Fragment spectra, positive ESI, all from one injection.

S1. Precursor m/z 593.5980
310.3127 100 C20H40NO+; 327.3392 30 C20H43N2O+; 311.3163 24; 309.3282 17 C20H41N2+; 237.1130 5
123.0440 5; 593.5977 5 C38H77N2O2+ (precursor); 328.3401 5; 295.1517 5; 123.0829 4 C8H11O+
307.1529 4; 323.1489 4; 209.0815 4; 221.1168 3; 181.0854 3
179.1074 3; 197.0790 3; 591.4098 3; 195.1015 3; 109.1032 3
311.1463 3; 137.0975 2; 293.1743 2; 123.1184 2; 312.3216 2
591.3789 2; 251.1269 2; 137.0594 2; 293.1404 2
Annotation: [M+H]+ of C38H76N2O2; probably CCCCCCCCCCCCCCCCCC(=O)NCCNC(=O)CCCCCCCCCCCCCCCCC or a near isomer. Class: Fatty Acyls. tR 11.4 min.
Candidates for C38H76N2O2 [M+H]+, with the chance of each: CCCCCCCCCCCCCCCCCC(=O)NCCNC(=O)CCCCCCCCCCCCCCCCC 0.72; other 0.28

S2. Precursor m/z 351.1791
293.1375 100 C14H22NaO5+ (C3H6O lost); 235.0962 77 C11H16NaO4+ (C6H12O2 lost); 351.1781 40 C17H28NaO6+ (precursor); 123.0435 29; 209.0804 28
291.1218 24 C14H20NaO5+ (C3H8O lost); 349.1992 24; 123.0814 23 C8H11O+; 237.1127 18; 291.1586 18 C15H24NaO4+ (C2H4O2 lost)
193.0856 17 C9H14NaO3+ (C8H14O3 lost); 294.1419 17; 223.0975 16; 349.1674 15; 111.0829 15 C7H11O+
165.0532 14 C7H10NaO3+ (C10H18O3 lost); 236.1007 14; 163.0781 14 C10H11O2+ (C7H17NaO4 lost); 179.1064 13 C9H16NaO2+ (C8H12O4 lost); 137.0973 12 C9H13O+
277.1455 11; 263.1277 11; 165.0909 11; 109.1025 10 C8H13+; 238.1147 10
179.0705 10; 265.1413 10 C13H22NaO4+ (C4H6O2 lost); 219.1015 10 C11H16NaO3+ (C6H12O3 lost); 181.0843 9 C8H14NaO3+ (C9H14O3 lost); 151.1154 9
265.1083 9; 349.2711 8; 203.1075 8 C11H16NaO2+ (C6H12O4 lost); 279.1206 8 C13H20NaO5+ (C4H8O lost); 109.0632 7 C5H10NaO+
207.1016 7
Annotation: Best ion formula, uncertain: C17H28NaO6+. tR 11.9 min.

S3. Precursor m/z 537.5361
282.2811 100 C18H36NO+; 283.2844 22; 299.3083 21 C18H39N2O+; 281.2975 16 C18H37N2+; 300.3113 5
284.2882 3; 537.5389 2 C34H69N2O2+ (precursor); 123.0436 2
Annotation: [M+H]+ of C34H68N2O2; a weak lead is N-[2-(hexadecanoylamino)ethyl]hexadecanamide, CCCCCCCCCCCCCCCC(=O)NCCNC(=O)CCCCCCCCCCCCCCC or something close to it. Class: Fatty Acyls. tR 11.7 min.
Candidates for C34H68N2O2 [M+H]+, with the chance of each: N-[2-(hexadecanoylamino)ethyl]hexadecanamide, CCCCCCCCCCCCCCCC(=O)NCCNC(=O)CCCCCCCCCCCCCCC 0.68; other 0.32

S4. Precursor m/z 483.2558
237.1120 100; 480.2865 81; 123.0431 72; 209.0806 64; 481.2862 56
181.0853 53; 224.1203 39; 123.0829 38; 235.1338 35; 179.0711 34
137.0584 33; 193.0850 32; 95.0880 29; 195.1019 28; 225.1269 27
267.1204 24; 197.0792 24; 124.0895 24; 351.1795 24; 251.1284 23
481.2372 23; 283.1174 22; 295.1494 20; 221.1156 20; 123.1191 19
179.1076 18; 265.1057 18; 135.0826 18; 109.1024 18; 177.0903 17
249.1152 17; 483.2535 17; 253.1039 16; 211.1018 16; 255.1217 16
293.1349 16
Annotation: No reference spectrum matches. Formula: undetermined. Low-mass fragments fit 123.1191 C9H15+, 95.0880 C7H11+. tR 10.9 min.

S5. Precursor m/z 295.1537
179.0699 100 C8H12NaO3+ (C6H12O2 lost); 237.1128 74; 123.0814 27 C8H11O+ (C6H13NaO4 lost); 123.0435 24; 295.1528 22 C14H24NaO5+ (precursor)
109.1028 21 C8H13+ (C6H11NaO5 lost); 235.0957 17 C11H16NaO4+ (C3H8O lost); 195.1021 15; 137.0993 14 C9H13O+ (C5H11NaO4 lost); 293.1768 14
121.1034 13 C9H13+ (C5H11NaO5 lost); 175.1107 10 C10H16NaO+ (C4H8O4 lost); 135.1168 10; 149.0979 10 C10H13O+ (C4H11NaO4 lost); 163.0748 9 C8H12NaO2+ (C6H12O3 lost)
149.1359 9 C11H17+ (C3H7NaO5 lost); 123.1190 9 C9H15+ (C5H9NaO5 lost); 85.0300 8 C4H5O2+; 97.0669 8 C6H9O+ (C8H15NaO4 lost); 236.0961 8
207.1003 7 C10H16NaO3+ (C4H8O2 lost); 180.0733 7; 111.0820 7 C7H11O+ (C7H13NaO4 lost); 293.1414 7; 111.0442 7
159.1163 7; 109.0657 6 C7H9O+ (C7H15NaO4 lost); 137.0608 6 C8H9O2+ (C6H15NaO3 lost); 95.0882 6 C7H11+; 177.1279 6
165.0906 6 C8H14NaO2+ (C6H10O3 lost); 95.0504 6 C6H7O+; 83.0519 6 C5H7O+; 179.1091 5 C11H15O2+ (C3H9NaO3 lost); 96.0893 5
125.0991 5 C8H13O+ (C6H11NaO4 lost)
Annotation: Best ion formula, uncertain: C14H24NaO5+. A better scan would help confirm this. tR 11.7 min.
Candidates for C14H24O5 [M+Na]+, with the chance of each: 1,2-bis[(4S)-2,2-dimethyl-1,3-dioxolan-4-yl]but-3-en-2-ol, C=CC(O)(CC1COC(C)(C)O1)C1COC(C)(C)O1 0.10; other 0.90

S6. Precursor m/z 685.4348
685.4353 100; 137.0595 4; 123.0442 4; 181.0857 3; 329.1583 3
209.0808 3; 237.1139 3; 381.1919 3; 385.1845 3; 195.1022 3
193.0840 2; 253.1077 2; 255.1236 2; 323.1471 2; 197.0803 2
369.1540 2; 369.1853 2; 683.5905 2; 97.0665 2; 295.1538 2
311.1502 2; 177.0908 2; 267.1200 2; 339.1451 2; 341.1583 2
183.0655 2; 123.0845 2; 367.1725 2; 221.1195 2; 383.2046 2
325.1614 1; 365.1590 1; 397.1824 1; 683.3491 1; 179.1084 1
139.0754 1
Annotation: Best ion formula, uncertain: C42H63NaO4P+. Another ion of the same compound would help confirm this. tR 11.5 min.

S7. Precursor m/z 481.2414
479.2812 100; 237.1112 66 C11H18NaO4+; 251.1267 44 C12H20NaO4+; 123.0431 39; 181.0861 35
123.0812 33; 223.0965 33; 193.0835 32 C9H14NaO3+; 293.1372 30 C14H22NaO5+ (C9H16O4 lost); 179.0720 30
209.0804 29; 235.1319 29 C12H20NaO3+; 224.1197 28; 295.1516 26 C14H24NaO5+ (C9H14O4 lost); 195.1016 26
225.1296 25; 137.0604 25; 137.0964 24; 177.0892 24 C9H14NaO2+; 291.1581 23 C15H24NaO4+ (C8H14O5 lost)
221.0800 22 C10H14NaO4+; 121.0648 21; 255.1223 20; 164.0821 20; 293.1733 19 C15H26NaO4+ (C8H12O5 lost)
277.1432 19; 179.1079 19; 124.0897 19; 267.1263 19; 253.1078 18
481.2380 18; 235.0945 17 C11H16NaO4+; 135.0838 16 C9H11O+; 169.0906 16; 221.1173 16
249.1131 16
Annotation: Best ion formula, uncertain: C23H38NaO9+. A better scan would help confirm this. tR 11.9 min.

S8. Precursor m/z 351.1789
293.1393 100; 235.0963 61 C11H16NaO4+ (C6H12O2 lost); 351.1768 46; 349.1967 33; 237.1114 25 C11H18NaO4+ (C6H10O2 lost)
123.0819 24 C8H11O+; 291.1583 20 C15H24NaO4+ (C2H4O2 lost); 209.0803 18; 235.1348 17; 179.0682 16 C8H12NaO3+ (C9H16O3 lost)
123.0459 15; 223.0987 15; 97.0654 15 C6H9O+; 221.1174 14; 137.0988 14 C9H13O+
294.1394 13; 193.0858 13 C9H14NaO3+ (C8H14O3 lost); 349.1618 13; 137.0592 13 C6H10NaO2+; 179.1063 12 C9H16NaO2+ (C8H12O4 lost)
191.1067 11; 236.1021 9; 203.1087 9 C11H16NaO2+ (C6H12O4 lost); 219.1007 9 C11H16NaO3+ (C6H12O3 lost); 133.1061 9
177.0913 8; 125.0946 8 C6H14NaO+; 182.0923 8; 123.1174 8; 135.1180 8 C10H15+
139.0774 8 C8H11O2+; 131.0891 8; 161.1331 8; 113.0637 7; 181.0866 7
153.0536 7 C6H10NaO3+ (C11H18O3 lost)
Annotation: Ion C17H28NaO6+, likely [M+Na]+ of C17H28O6; structure open. tR 10.9 min.

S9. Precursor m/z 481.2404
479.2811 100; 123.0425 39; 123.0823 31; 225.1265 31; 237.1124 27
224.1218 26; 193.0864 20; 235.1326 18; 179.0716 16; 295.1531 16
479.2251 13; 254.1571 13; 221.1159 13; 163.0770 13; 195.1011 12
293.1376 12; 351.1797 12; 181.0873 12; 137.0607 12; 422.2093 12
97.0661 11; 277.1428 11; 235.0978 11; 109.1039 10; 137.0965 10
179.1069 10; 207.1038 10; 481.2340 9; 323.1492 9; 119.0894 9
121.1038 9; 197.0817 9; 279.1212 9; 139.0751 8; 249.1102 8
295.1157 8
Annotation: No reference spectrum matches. Formula: undetermined. Low-mass fragments fit 121.1038 C9H13+, 109.1039 C8H13+. tR 11.4 min.

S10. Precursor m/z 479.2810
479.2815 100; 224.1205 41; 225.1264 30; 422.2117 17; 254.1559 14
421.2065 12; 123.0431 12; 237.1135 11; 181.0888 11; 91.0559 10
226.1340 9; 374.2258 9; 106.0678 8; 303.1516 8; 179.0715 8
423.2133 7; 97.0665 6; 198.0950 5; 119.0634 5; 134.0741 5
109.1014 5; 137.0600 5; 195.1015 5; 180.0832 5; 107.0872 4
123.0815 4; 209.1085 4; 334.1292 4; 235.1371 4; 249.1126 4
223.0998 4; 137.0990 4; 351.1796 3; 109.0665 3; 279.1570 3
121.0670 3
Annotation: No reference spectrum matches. Formula: undetermined. Low-mass fragments fit 107.0872 C8H11+. tR 10.9 min.

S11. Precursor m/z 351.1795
235.0960 100 C11H16NaO4+ (C6H12O2 lost); 293.1372 99 C14H22NaO5+ (C3H6O lost); 351.1797 65 C17H28NaO6+ (precursor); 123.0814 31 C8H11O+; 123.0435 23
237.1117 22 C11H18NaO4+ (C6H10O2 lost); 291.1588 21 C15H24NaO4+ (C2H4O2 lost); 221.1175 19; 179.0685 16 C8H12NaO3+ (C9H16O3 lost); 181.0867 15
349.2003 15; 193.0868 14; 349.1719 14; 291.2321 13; 291.1201 13 C14H20NaO5+ (C3H8O lost)
233.1150 13 C12H18NaO3+ (C5H10O3 lost); 95.0873 13 C7H11+; 209.0824 12; 265.1410 12 C13H22NaO4+ (C4H6O2 lost); 294.1372 11
125.0970 11; 93.0725 10 C7H9+; 161.1329 10; 110.1054 10; 179.1067 9
119.0871 9 C9H11+; 249.1165 9 C14H17O4+ (C3H11NaO2 lost); 221.0785 9 C10H14NaO4+ (C7H14O2 lost); 235.1320 9 C12H20NaO3+ (C5H8O3 lost); 349.2338 9
153.1289 9 C10H17O+ (C7H11NaO5 lost); 145.1027 8 C11H13+; 223.0975 8; 163.0733 8 C8H12NaO2+ (C9H16O4 lost); 179.1461 8 C12H19O+ (C5H9NaO5 lost)
165.0931 8 C10H13O2+ (C7H15NaO4 lost)
Annotation: Ion C17H28NaO6+, likely [M+Na]+ of C17H28O6; structure open. tR 11.4 min.

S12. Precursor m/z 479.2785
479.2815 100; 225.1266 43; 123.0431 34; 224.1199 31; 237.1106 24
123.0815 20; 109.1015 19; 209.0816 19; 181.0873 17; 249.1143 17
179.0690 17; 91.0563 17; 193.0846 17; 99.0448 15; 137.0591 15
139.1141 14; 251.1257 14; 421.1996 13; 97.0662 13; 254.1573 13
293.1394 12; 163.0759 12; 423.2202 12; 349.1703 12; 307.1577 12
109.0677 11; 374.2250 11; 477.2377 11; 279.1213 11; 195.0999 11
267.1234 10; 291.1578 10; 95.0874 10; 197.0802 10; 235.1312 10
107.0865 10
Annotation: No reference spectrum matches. Formula candidates: C25H39N2O7+ (100% of fragment height). Mass differences fit C4H8 to 423.2202. Low-mass fragments fit 109.0677 C7H9O+, 95.0874 C7H11+. tR 11.2 min.

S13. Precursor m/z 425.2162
237.1118 100 C11H18NaO4+ (C9H16O4 lost); 179.0707 53; 123.0440 52; 295.1546 34; 195.0998 28 C9H16NaO3+
193.0858 28 C9H14NaO3+; 209.0795 23; 425.2202 23 C20H34NaO8+ (precursor); 123.1191 23 C9H15+; 181.0848 23 C8H14NaO3+
235.1311 22 C12H20NaO3+ (C8H14O5 lost); 123.0828 22 C8H11O+; 177.0905 21 C9H14NaO2+; 223.0953 19 C10H16NaO4+; 251.1298 19
121.1019 19; 221.1143 18; 197.0817 17; 137.0602 16; 293.1373 16 C14H22NaO5+ (C6H12O3 lost)
423.2009 16; 423.2408 15; 163.0753 15; 151.1156 15; 99.0465 15 C5H7O2+
307.1553 15; 124.0879 15; 151.0742 14 C7H12NaO2+; 109.1024 14 C8H13+; 121.0643 13
239.0891 13 C10H16NaO5+ (C10H18O3 lost); 179.1053 13 C9H16NaO2+; 95.0884 13 C7H11+; 177.1316 13; 207.0981 12
137.0958 12
Annotation: Ion C20H34NaO8+, likely [M+Na]+ of C20H34O8; structure open. tR 11.9 min.

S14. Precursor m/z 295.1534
179.0701 100 C8H12NaO3+ (C6H12O2 lost); 237.1110 87 C11H18NaO4+ (C3H6O lost); 109.1026 31 C8H13+ (C6H11NaO5 lost); 123.0833 30 C8H11O+ (C6H13NaO4 lost); 123.0432 28
235.0963 27 C11H16NaO4+ (C3H8O lost); 111.0467 23 C6H7O2+ (C8H17NaO3 lost); 295.1501 20; 293.1397 20; 107.0861 19
235.1341 19 C12H20NaO3+ (C2H4O2 lost); 195.1005 17 C9H16NaO3+ (C5H8O2 lost); 293.1710 14; 105.0720 14 C8H9+ (C6H15NaO5 lost); 149.0969 13
137.0615 13 C8H9O2+ (C6H15NaO3 lost); 131.0869 12 C10H11+ (C4H13NaO5 lost); 133.1038 12 C10H13+ (C4H11NaO5 lost); 151.1126 11; 159.1185 11 C12H15+ (C2H9NaO5 lost)
161.1310 10; 161.0990 10 C11H13O+ (C3H11NaO4 lost); 135.0815 10 C9H11O+ (C5H13NaO4 lost); 95.0865 10 C7H11+; 111.0832 9 C7H11O+ (C7H13NaO4 lost)
207.1038 9; 125.0608 9 C7H9O2+ (C7H15NaO3 lost); 179.1121 9; 236.0995 8; 123.1200 8 C9H15+ (C5H9NaO5 lost)
137.1324 8; 137.0950 8 C7H14NaO+ (C7H10O4 lost); 145.1053 8; 91.0566 7 C7H7+; 139.0767 7 C8H11O2+ (C6H13NaO3 lost)
99.0454 7 C5H7O2+ (C9H17NaO3 lost)
Annotation: Best ion formula, uncertain: C14H24NaO5+. A better scan would help confirm this. tR 11.2 min.
Candidates for C14H24O5 [M+Na]+, with the chance of each: 1,2-bis[(4S)-2,2-dimethyl-1,3-dioxolan-4-yl]but-3-en-2-ol, C=CC(O)(CC1COC(C)(C)O1)C1COC(C)(C)O1 0.10; other 0.90

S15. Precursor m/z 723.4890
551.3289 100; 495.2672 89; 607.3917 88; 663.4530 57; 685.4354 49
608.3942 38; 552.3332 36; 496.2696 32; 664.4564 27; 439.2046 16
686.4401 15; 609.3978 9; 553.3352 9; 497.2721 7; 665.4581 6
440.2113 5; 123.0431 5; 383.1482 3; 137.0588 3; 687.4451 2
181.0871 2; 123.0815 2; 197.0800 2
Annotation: Best ion formula, uncertain: C39H73NaO8P+. A better scan would help confirm this. Much of the strong signal is not assigned to this ion. tR 11.5 min.

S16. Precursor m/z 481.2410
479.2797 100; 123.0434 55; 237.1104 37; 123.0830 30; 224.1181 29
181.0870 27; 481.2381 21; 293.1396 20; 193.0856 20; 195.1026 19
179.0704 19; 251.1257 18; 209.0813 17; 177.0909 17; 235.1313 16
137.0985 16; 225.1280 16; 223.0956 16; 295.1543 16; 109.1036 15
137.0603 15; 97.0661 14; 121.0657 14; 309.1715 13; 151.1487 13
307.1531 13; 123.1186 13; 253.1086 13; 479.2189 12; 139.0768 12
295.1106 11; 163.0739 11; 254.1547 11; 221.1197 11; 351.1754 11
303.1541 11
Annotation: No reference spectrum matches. Formula: undetermined. Low-mass fragments fit 109.1036 C8H13+. tR 10.8 min.

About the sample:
Source given for the study: food metagenome
Instrument: maXis
Sample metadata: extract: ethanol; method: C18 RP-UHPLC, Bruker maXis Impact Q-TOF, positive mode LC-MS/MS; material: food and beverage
Project: Global Foodomics dataset 3500
MassIVE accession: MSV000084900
